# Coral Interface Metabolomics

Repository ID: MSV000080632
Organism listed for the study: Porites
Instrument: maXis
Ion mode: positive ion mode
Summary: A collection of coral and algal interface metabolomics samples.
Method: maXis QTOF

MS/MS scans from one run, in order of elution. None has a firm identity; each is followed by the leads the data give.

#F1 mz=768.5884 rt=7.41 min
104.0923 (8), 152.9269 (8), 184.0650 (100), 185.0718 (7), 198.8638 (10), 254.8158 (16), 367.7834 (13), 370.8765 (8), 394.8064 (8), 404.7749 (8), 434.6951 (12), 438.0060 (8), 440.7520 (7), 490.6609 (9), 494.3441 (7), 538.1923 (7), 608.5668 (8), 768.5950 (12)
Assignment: A weak lead: PC 36:2, C44H84NO8P, [M+H-H2O]+. (p = 0.58)

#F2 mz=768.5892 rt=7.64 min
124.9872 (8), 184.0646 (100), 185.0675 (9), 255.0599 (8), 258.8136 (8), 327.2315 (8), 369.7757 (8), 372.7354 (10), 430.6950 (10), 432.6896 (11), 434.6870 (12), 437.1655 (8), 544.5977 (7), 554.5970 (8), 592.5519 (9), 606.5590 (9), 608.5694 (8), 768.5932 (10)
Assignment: A weak lead: PC O-36:4, C44H83NO7P, [M]+. (p = 0.58).
Peaks:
- 768.5932 = C44H83NO7P+ precursor
- 327.2315 = C22H31O2+

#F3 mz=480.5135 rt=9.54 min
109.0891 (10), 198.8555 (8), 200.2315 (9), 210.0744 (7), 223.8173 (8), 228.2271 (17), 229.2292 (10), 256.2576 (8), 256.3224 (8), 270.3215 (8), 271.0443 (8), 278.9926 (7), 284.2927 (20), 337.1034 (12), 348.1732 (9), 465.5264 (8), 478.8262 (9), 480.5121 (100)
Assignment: Tentative composition C32H66NO+. This scan alone may not settle the call.

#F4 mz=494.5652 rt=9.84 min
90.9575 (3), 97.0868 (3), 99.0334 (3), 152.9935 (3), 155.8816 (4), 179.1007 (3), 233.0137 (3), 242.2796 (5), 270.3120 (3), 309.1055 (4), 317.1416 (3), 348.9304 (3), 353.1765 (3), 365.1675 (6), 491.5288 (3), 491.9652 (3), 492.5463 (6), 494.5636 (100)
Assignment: Tentative composition C34H72N+. This scan alone may not settle the call.

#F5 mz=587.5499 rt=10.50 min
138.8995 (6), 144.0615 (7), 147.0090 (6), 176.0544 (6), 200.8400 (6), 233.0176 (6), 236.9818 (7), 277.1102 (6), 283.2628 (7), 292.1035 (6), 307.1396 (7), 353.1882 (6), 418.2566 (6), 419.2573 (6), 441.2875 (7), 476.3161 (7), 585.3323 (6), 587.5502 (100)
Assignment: Tentative composition C36H72N2NaO2+. Another ion of the same compound would help confirm this.

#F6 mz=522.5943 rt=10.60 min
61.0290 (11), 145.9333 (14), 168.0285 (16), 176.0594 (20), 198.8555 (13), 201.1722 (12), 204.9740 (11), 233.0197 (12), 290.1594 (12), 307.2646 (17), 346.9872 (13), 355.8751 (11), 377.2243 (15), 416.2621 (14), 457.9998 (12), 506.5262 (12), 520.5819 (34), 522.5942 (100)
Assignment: Tentative composition C36H76N+. This scan alone may not settle the call. Some main peaks are unassigned, so the spectrum may be mixed.

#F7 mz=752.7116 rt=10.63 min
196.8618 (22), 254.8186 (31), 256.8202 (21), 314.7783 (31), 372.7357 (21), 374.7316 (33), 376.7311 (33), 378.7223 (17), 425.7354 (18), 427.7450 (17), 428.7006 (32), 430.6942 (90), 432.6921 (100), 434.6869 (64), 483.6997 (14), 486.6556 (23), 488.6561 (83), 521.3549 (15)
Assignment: Tentative composition C47H94NO5+. Some main peaks are unassigned, so the spectrum may be mixed.

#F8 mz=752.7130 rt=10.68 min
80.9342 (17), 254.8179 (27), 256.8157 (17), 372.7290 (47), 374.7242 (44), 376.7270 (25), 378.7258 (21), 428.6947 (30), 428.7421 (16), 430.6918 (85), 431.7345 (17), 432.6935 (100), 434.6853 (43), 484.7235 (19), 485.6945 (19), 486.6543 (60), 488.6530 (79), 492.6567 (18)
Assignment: Tentative composition C47H94NO5+. Some main peaks are unassigned, so the spectrum may be mixed.

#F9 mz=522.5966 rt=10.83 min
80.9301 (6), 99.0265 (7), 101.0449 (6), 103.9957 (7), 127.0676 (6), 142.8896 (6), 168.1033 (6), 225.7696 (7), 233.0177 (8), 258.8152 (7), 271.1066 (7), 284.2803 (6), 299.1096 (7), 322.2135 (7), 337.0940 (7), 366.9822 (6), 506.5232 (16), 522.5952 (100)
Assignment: Tentative composition C36H76N+.

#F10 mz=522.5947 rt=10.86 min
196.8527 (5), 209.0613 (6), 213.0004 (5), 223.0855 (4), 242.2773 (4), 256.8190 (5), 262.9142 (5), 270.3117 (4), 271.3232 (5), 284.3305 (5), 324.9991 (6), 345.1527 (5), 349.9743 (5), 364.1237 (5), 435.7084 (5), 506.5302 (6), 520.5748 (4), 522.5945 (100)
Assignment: Tentative composition C36H76N+. This scan alone may not settle the call.

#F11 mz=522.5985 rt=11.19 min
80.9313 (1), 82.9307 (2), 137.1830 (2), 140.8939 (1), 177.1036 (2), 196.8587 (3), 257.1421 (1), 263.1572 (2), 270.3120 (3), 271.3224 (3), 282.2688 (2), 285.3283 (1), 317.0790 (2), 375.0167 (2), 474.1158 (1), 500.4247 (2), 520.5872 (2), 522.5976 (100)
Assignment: Tentative composition C36H76N+. This scan alone may not settle the call.

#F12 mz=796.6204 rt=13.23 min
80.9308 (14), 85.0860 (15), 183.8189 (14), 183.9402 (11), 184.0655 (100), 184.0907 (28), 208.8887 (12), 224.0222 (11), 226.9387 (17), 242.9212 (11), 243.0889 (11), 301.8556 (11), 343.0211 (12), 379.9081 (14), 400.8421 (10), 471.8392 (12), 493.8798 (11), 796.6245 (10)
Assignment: A weak lead: PC 38:2, C46H88NO8P, [M+H-H2O]+. Some main peaks are unassigned, so the spectrum may be mixed.
